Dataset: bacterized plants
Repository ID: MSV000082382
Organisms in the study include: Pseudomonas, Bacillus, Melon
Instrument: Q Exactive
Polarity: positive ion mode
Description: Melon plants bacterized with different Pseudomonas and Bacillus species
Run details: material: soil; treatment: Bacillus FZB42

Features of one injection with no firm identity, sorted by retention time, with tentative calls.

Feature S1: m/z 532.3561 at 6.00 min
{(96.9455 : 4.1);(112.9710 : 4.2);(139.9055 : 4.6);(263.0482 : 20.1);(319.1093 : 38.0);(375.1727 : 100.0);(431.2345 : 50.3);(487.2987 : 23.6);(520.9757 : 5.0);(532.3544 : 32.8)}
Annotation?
Mass differences fit C2H7N to 487.2987. Candidate ion formulas, none certain: C38H46NO+ (score 0.11, explains 79%); C33H46N3O3+ (score 0.09, explains 79%). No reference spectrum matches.

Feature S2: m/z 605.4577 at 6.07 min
{(93.0700 : 100.0) = C7H9+;(95.0857 : 22.5) = C7H11+;(107.0856 : 22.8) = C8H11+;(109.1012 : 23.7) = C8H13+;(119.0857 : 19.3) = C9H11+;(121.1011 : 18.5) = C9H13+;(135.1171 : 52.0) = C10H15+;(161.1328 : 22.4) = C12H17+;(163.1123 : 20.5) = C11H15O+;(173.1330 : 22.0) = C13H17+;(227.1796 : 23.0) = C17H23+;(229.1950 : 51.2) = C17H25+;(247.2064 : 17.2) = C17H27O+;(435.3256 : 37.9) = C30H43O2+}
Identity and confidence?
Tentative composition C40H61O4+. (p = 0.64)

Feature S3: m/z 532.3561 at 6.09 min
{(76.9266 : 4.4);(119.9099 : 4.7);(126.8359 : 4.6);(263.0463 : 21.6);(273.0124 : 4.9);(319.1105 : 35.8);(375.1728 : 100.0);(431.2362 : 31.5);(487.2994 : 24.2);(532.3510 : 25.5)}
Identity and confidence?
Mass differences fit C2H7N to 487.2994. Candidate ion formulas, none certain: C31H51NO4P+ (score 0.70, explains 84%). The first would be C31H50NO4P as [M+H]+. Assuming C31H51NO4P+: main product ions: 487.2994 C29H44O4P+, 431.2362 C25H36O4P+, 375.1728 C21H28O4P+, 319.1105 C17H20O4P+, 263.0463 C13H12O4P+. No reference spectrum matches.

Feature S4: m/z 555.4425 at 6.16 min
{(159.0806 : 4.2) = C11H11O+;(173.0958 : 1.9);(173.1320 : 1.9);(185.0955 : 1.9);(187.1119 : 100.0) = C13H15O+;(199.1119 : 1.4);(201.1276 : 3.2);(213.1274 : 1.8);(223.1476 : 1.6);(241.1591 : 1.6);(283.2055 : 28.2) = C20H27O+;(301.2160 : 13.9) = C20H29O2+;(537.4276 : 3.4);(555.4403 : 7.9) = C36H59O4+ precursor}
What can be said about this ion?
Tentative composition C36H59O4+. (p = 0.75)

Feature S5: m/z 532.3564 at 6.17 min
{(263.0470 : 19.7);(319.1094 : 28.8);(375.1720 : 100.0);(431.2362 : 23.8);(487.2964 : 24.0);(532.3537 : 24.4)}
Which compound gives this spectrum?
Mass differences fit C2H7N to 487.2964. Candidate ion formulas, none certain: C31H51NO4P+ (score 0.15, explains 100%). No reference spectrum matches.

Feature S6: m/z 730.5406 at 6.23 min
{(81.0701 : 20.6) = C6H9+;(83.0858 : 7.3) = C6H11+;(85.1013 : 6.0) = C6H13+;(93.0700 : 10.7) = C7H9+;(95.0856 : 31.5) = C7H11+;(107.0851 : 6.7) = C8H11+;(109.1014 : 10.1) = C8H13+;(121.1012 : 7.7) = C9H13+;(135.1172 : 7.4) = C10H15+;(169.0258 : 7.2) = C4H10O5P+;(400.2950 : 6.2) = C22H43NO3P+;(573.4879 : 100.0) = C37H65O4+;(601.3941 : 6.2);(601.5162 : 56.5)}
Annotation?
Tentative composition C40H77NO8P+. (p = 0.55)

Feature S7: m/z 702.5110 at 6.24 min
{(79.0544 : 6.1) = C6H7+;(81.0701 : 18.4) = C6H9+;(83.0857 : 8.6) = C6H11+;(85.1014 : 7.9) = C6H13+;(91.0544 : 5.8) = C7H7+;(93.0699 : 12.2) = C7H9+;(95.0857 : 21.2) = C7H11+;(107.0858 : 9.5) = C8H11+;(109.1011 : 11.1) = C8H13+;(119.0855 : 5.8) = C9H11+;(121.1011 : 12.4) = C9H13+;(135.1168 : 6.9) = C10H15+;(169.0262 : 8.2) = C4H10O5P+;(573.4886 : 100.0) = C37H65O4+}
Annotation?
Tentatively CCC=CCC=CCC=CCCCCCCCC(=O)OC(COC(=O)CCCCCCCCCCCCCCC)COP(=O)(O)OC or a related isomer (C38H69O8P, [M+NH4]+). Class: Glycerophospholipids. (p = 0.62).
Ranked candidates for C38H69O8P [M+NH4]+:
  CCC=CCC=CCC=CCCCCCCCC(=O)OC(COC(=O)CCCCCCCCCCCCCCC)COP(=O)(O)OC (0.62)
  CCC=CCC=CCC=CCCCCCCCC(=O)OCC(COP(=O)(O)OC)OC(=O)CCCCCCCCCCCCCCC (in silico) (0.04)
  not listed (0.34)

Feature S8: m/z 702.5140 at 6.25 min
{(79.0543 : 6.0) = C6H7+;(81.0702 : 13.8) = C6H9+;(83.0857 : 6.7) = C6H11+;(85.1013 : 8.8) = C6H13+;(93.0699 : 11.5) = C7H9+;(95.0856 : 22.1) = C7H11+;(107.0859 : 7.5) = C8H11+;(109.1012 : 12.3) = C8H13+;(121.1015 : 10.9) = C9H13+;(123.1170 : 5.9) = C9H15+;(135.1168 : 5.0) = C10H15+;(169.0255 : 8.8) = C4H10O5P+;(315.1571 : 5.3);(573.4879 : 100.0) = C37H65O4+}
Annotation?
Tentatively CCC=CCC=CCC=CCCCCCCCC(=O)OC(COC(=O)CCCCCCCCCCCCCCC)COP(=O)(O)OC or a related isomer (C38H69O8P, [M+NH4]+). Class: Glycerophospholipids. (p = 0.61).
Ranked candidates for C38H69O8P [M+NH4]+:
  CCC=CCC=CCC=CCCCCCCCC(=O)OC(COC(=O)CCCCCCCCCCCCCCC)COP(=O)(O)OC (0.61)
  CCC=CCC=CCC=CCCCCCCCC(=O)OCC(COP(=O)(O)OC)OC(=O)CCCCCCCCCCCCCCC (in silico) (0.04)
  not listed (0.35)
